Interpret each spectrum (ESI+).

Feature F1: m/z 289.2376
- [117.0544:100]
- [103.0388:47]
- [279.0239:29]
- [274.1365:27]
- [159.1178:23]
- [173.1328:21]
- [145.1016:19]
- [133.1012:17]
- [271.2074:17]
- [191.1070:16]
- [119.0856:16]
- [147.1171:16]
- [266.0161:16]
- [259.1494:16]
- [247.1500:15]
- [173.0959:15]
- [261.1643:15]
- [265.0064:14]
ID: Tentative composition C16H33O4+. Retention 1228 s.

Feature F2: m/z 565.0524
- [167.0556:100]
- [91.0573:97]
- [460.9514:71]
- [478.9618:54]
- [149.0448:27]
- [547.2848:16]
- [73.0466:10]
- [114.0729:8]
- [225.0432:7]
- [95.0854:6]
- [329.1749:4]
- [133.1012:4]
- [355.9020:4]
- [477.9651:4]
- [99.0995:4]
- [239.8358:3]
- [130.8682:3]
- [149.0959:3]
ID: Low-mass fragments fit 149.0448 C5H9O5+, 95.0854 C7H11+. No confident formula. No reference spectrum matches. Retention 1251 s.

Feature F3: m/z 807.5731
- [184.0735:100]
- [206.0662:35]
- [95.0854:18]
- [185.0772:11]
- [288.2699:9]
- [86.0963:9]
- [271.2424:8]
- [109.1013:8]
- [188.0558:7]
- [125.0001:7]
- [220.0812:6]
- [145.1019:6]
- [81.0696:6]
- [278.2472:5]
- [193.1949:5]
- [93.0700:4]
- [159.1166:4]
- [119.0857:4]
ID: Low-mass fragments fit 109.1013 C8H13+, 95.0854 C7H11+, 86.0963 C5H12N+, 81.0696 C6H9+. No confident formula. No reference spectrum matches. Retention 1275 s.

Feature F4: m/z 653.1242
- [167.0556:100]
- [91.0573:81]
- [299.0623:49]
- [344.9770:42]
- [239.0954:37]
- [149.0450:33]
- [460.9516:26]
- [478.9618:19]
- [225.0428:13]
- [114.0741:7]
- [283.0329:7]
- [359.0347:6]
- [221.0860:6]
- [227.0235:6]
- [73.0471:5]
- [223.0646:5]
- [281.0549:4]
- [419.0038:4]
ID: Likely siloxane background ion. Confidence 0.95. Retention 1310 s.

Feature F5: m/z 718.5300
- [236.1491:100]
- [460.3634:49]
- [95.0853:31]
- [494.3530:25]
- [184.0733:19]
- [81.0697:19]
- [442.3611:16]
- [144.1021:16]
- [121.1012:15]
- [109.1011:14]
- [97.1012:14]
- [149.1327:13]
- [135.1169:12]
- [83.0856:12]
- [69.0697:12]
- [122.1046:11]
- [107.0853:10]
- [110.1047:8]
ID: Low-mass fragments fit 149.1327 C11H17+, 144.1021 C7H14NO2+, 135.1169 C10H15+, 121.1012 C9H13+, 109.1011 C8H13+, 107.0853 C8H11+, 97.1012 C7H13+, 95.0853 C7H11+, 83.0856 C6H11+, 81.0697 C6H9+, 69.0697 C5H9+. No confident formula. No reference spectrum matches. Retention 1321 s.

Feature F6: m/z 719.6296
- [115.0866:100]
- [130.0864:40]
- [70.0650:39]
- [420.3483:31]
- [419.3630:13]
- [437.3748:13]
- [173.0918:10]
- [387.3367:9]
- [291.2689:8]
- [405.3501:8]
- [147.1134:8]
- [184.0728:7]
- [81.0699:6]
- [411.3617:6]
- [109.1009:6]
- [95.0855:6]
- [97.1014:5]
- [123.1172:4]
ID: [M+H]+ of C44H82N2O5; a weak lead is CCCCCCCC=CCC=CCCCCCCCCCCCCCC(=O)OC(CCCCCC)CCCCCC(=O)NC(CCCN)C(=O)O or something close to it. Class: Carboxylic acids and derivatives. Confidence 0.52. Retention 1491 s.
Assigned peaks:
  m/z 70.0650 C4H8N+
  m/z 81.0699 C6H9+
  m/z 95.0855 C7H11+
  m/z 97.1014 C7H13+
  m/z 109.1009 C8H13+
  m/z 115.0866 C5H11N2O+
  m/z 123.1172 C9H15+
  m/z 130.0864 C6H12NO2+
  m/z 147.1134 C6H15N2O2+
  m/z 173.0918 C7H13N2O3+
  m/z 291.2689 C20H35O+
  m/z 387.3367 C25H43N2O+
  m/z 419.3630 C26H47N2O2+
  m/z 420.3483 C26H46NO3+
  m/z 437.3748 C26H49N2O3+

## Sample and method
Source given for the study: environmental samples
Mass spectrometer: Q Exactive
Preparation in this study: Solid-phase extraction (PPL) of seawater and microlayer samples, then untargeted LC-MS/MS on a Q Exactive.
This injection: setting: seaspray mesocosm; extract: solid-phase extraction (PPL); material: total organic matter
Data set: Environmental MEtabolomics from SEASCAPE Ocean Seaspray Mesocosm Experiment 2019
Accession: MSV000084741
